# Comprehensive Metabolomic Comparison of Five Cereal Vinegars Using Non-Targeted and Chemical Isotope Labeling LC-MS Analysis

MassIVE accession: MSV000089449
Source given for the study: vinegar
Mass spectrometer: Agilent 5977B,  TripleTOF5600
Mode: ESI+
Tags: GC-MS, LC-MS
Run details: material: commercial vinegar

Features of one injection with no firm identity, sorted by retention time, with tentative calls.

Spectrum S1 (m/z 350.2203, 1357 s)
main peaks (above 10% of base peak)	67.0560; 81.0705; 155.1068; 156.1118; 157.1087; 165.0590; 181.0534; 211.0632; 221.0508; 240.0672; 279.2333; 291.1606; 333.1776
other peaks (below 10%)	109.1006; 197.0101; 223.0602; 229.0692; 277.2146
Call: Small ions: 81.0705 C6H9+.

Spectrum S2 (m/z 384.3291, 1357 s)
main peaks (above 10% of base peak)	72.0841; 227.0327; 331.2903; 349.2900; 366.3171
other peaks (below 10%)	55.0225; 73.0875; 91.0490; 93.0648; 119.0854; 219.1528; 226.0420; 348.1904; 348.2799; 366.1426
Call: Tentative composition C22H43N2O3+. What was isolated is the M+1 isotope of that ion.

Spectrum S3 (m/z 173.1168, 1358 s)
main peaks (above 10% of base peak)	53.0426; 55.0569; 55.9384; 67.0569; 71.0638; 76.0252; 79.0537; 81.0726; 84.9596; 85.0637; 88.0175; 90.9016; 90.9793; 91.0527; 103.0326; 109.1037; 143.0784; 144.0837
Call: Tentative composition C9H17O3+. Much of the strong signal is not assigned to this ion.
